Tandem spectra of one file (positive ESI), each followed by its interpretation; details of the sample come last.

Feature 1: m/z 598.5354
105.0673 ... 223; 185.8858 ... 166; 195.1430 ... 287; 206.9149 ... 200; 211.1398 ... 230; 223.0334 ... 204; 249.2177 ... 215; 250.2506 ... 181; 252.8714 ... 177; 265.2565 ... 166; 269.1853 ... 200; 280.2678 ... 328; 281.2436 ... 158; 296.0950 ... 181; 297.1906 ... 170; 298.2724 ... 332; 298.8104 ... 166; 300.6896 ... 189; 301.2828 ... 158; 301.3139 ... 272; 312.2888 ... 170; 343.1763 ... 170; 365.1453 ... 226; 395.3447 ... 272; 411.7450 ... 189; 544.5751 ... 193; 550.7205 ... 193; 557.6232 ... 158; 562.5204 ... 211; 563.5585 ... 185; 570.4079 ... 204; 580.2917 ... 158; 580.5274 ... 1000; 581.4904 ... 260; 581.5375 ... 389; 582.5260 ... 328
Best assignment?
Ion formula probably C36H72NO5+. A better scan would help confirm this. Much of the strong signal is not assigned to this ion. Observed at 8.8 min.

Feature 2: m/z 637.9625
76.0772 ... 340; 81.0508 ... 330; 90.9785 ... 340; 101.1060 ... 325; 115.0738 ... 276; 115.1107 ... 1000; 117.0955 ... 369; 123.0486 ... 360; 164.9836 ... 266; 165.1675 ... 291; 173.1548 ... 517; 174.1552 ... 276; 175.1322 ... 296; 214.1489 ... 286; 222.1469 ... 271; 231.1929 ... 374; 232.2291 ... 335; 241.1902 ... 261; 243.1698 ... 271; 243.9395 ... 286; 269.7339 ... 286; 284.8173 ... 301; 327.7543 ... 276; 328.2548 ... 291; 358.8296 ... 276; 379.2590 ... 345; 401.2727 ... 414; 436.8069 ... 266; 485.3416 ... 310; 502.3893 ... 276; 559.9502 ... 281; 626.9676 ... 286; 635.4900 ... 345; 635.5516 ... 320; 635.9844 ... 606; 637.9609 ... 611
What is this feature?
Low-mass fragments fit 173.1548 C10H21O2+, 101.1060 C5H13N2+. Observed at 9.3 min.

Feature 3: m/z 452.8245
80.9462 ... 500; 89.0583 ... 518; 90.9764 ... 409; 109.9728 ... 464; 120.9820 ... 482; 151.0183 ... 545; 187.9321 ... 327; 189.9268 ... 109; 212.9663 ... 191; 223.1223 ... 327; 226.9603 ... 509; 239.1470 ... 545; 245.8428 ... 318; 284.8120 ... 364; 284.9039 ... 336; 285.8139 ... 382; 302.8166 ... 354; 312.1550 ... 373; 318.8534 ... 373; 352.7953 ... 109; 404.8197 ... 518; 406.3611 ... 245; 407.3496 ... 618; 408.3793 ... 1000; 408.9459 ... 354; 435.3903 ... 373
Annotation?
Neutral losses: CH4S to 404.8197. Low-mass fragments fit 89.0583 C4H9O2+. Often a marker: 89.0583 (polyethylene glycol unit); isomers are possible. Observed at 9.6 min.

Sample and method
Organism or sample type: Homo sapiens
Instrument: maXis
Time: week 5.5
Clinical group: healthy
Material: skin swab, Foot
Method: C18 positive ESI, maXis Q-TOF
Treatment: common beauty products applied
Title: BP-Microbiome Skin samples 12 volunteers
